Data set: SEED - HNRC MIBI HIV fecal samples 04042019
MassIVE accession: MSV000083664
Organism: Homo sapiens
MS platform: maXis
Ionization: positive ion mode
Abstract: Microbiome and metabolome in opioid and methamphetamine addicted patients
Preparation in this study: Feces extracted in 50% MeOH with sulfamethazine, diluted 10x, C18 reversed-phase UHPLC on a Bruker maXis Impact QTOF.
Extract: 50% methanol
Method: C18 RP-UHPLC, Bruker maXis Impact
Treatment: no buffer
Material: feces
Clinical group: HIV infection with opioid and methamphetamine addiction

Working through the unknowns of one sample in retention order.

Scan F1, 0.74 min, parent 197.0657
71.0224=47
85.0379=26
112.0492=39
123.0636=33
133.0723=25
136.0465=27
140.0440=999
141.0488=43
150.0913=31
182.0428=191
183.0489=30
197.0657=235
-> Tentatively 1,7-dimethyluric acid, Cn1c(=O)[nH]c2[nH]c(=O)n(C)c2c1=O (C7H8N4O3, [M+H]+). Likely class: Imidazopyrimidines. Confidence 0.58.
Chance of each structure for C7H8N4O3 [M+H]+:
  1,7-dimethyluric acid, Cn1c(=O)[nH]c2[nH]c(=O)n(C)c2c1=O: 0.58
  6,8-dihydroxy-3,7-dimethylpurin-2-one, Cn1c(=O)[nH]c(=O)c2c1[nH]c(=O)n2C: 0.03
  other: 0.39
Annotated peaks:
  m/z 140.0440 C5H6N3O2+ (C2H3NO lost)
  m/z 182.0428 C6H6N4O3+•
  m/z 197.0657 C7H9N4O3+ precursor

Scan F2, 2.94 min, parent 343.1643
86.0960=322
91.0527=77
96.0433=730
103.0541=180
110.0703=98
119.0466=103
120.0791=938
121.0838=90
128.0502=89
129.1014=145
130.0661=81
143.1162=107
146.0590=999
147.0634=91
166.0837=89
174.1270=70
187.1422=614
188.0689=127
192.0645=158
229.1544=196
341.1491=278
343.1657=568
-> By mass alone: 174.1270 C12H16N+, 129.1014 C6H13N2O+, 120.0791 C8H10N+, 110.0703 C5H8N3+, 103.0541 C8H7+, 91.0527 C7H7+, 86.0960 C5H12N+. No formula scored well. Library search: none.

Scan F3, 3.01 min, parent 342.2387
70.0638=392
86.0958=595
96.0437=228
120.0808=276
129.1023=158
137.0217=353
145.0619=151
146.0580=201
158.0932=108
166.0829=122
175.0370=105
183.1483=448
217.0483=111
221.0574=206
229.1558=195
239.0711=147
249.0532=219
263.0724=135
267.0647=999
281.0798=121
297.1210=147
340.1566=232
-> Ion formula probably C17H32N3O4+. Confidence 0.52.
Chance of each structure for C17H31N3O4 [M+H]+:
  Leu-Pro-Ile, CCC(C)C(NC(=O)C1CCCN1C(=O)C(N)CC(C)C)C(=O)O: 0.07
  diprotin A, CCC(C)C(N)C(=O)N1CCCC1C(=O)NC(C(=O)O)C(C)CC: 0.06
  Pro-Ile-Ile, CCC(C)C(NC(=O)C(NC(=O)C1CCCN1)C(C)CC)C(=O)O: 0.04
  other: 0.83
Annotated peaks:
  m/z 70.0638 C4H8N+
  m/z 86.0958 C5H12N+
  m/z 96.0437 C5H6NO+
  m/z 120.0808 C8H10N+
  m/z 137.0217 C7H5O3+
  m/z 145.0619 C8H7N3+•
  m/z 146.0580 C9H8NO+
  m/z 175.0370 C10H7O3+
  m/z 183.1483 C10H19N2O+

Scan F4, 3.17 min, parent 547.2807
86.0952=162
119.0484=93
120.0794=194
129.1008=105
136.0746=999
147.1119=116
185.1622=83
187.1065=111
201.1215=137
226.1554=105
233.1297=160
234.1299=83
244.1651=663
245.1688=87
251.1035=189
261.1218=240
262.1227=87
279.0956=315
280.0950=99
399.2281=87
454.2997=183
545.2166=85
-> By mass alone: 147.1119 C6H15N2O2+, 120.0794 C8H10N+, 86.0952 C5H12N+. No formula scored well. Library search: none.

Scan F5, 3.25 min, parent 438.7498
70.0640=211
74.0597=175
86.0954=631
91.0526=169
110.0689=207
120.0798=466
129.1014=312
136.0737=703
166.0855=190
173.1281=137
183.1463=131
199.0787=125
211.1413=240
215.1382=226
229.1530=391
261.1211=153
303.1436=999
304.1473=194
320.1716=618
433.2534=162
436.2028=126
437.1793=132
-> By mass alone: 129.1014 C6H13N2O+, 120.0798 C8H10N+, 86.0954 C5H12N+, 74.0597 C3H8NO+, 70.0640 C4H8N+. No formula scored well. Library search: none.

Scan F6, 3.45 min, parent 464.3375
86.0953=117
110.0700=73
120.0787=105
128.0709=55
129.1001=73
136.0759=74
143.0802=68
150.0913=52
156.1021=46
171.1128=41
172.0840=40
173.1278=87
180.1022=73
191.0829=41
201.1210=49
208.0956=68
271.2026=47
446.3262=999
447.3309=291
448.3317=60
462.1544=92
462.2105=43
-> Ion formula probably C27H46NO5+.

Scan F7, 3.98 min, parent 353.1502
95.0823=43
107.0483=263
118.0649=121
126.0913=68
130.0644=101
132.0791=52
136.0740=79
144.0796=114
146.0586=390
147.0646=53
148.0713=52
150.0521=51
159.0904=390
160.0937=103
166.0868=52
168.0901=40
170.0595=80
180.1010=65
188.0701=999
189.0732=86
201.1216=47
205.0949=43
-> By mass alone: 159.0904 C10H11N2+, 144.0796 C10H10N+, 132.0791 C9H10N+, 130.0644 C9H8N+, 126.0913 C7H12NO+, 118.0649 C8H8N+. No formula scored well. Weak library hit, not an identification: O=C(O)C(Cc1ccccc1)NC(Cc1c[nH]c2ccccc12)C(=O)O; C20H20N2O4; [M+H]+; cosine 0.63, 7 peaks.

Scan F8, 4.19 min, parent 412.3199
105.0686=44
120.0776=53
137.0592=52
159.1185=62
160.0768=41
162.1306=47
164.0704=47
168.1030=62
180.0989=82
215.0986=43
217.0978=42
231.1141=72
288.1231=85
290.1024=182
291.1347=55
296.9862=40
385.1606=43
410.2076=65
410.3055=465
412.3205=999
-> Ion formula probably C27H42NO2+. This ion alone may not settle the call.

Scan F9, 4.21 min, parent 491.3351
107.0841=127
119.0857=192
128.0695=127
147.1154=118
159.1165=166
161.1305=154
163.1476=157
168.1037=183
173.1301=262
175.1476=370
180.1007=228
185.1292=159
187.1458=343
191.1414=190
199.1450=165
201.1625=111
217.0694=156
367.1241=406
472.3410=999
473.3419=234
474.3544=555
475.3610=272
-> By mass alone: 163.1476 C12H19+, 161.1305 C12H17+, 159.1165 C12H15+, 147.1154 C11H15+, 107.0841 C8H11+. No formula scored well. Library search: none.

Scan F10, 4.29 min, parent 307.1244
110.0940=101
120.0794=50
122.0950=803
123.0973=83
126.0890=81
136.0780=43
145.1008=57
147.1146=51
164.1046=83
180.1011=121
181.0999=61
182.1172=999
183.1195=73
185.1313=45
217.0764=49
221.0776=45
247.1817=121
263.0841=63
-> By mass alone: 122.0950 C8H12N+, 120.0794 C8H10N+. No formula scored well. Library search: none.

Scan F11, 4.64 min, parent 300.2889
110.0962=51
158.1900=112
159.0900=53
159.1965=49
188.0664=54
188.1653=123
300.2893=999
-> Ion formula probably C18H38NO2+.

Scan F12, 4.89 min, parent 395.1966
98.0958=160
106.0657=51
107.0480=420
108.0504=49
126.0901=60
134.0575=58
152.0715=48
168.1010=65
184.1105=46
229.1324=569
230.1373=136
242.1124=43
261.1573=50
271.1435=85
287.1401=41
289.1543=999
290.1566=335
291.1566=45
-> Ion C23H27N2O4+, likely [M+H]+ of C23H26N2O4; structure open.

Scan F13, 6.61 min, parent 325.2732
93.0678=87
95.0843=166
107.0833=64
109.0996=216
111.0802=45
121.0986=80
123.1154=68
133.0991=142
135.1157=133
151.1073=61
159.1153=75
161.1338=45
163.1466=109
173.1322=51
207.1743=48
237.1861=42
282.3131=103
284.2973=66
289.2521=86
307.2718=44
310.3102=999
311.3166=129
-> Ion formula probably C20H37O3+. Some main peaks are unassigned, so the spectrum may be mixed.

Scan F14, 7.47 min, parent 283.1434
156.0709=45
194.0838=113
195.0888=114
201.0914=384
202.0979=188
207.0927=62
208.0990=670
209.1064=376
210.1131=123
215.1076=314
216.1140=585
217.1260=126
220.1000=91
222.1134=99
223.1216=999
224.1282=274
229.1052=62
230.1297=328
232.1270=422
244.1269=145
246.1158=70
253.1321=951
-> Ion formula probably C17H19N2O2+. Confidence 0.68.
Annotated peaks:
  m/z 202.0979 C13H14O2+•
  m/z 208.0990 C14H12N2+•
  m/z 209.1064 C14H13N2+ (C3H6O2 lost)
  m/z 210.1131 C14H14N2+•
  m/z 216.1140 C14H16O2+•
  m/z 223.1216 C15H15N2+ (C2H4O2 lost)
  m/z 224.1282 C15H16N2+•
  m/z 253.1321 C16H17N2O+ (CH2O lost)

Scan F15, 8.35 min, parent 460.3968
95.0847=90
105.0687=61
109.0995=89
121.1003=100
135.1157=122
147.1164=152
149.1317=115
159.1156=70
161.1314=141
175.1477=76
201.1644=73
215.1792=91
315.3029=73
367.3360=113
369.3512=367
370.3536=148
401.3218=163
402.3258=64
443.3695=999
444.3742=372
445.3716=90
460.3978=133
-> Ion formula probably C30H54NS+. Confidence 0.81.
Annotated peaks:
  m/z 95.0847 C7H11+
  m/z 105.0687 C8H9+
  m/z 109.0995 C8H13+
  m/z 121.1003 C9H13+
  m/z 135.1157 C10H15+
  m/z 147.1164 C11H15+
  m/z 149.1317 C11H17+
  m/z 159.1156 C12H15+
  m/z 161.1314 C12H17+
  m/z 175.1477 C13H19+
  m/z 315.3029 C23H39+
  m/z 367.3360 C24H47S+ (C6H7N lost)
  m/z 369.3512 C24H49S+ (C6H5N lost)
  m/z 401.3218 C27H45S+ (C3H9N lost)
  m/z 443.3695 C30H51S+ (NH3 lost)
  m/z 460.3978 C30H54NS+ precursor
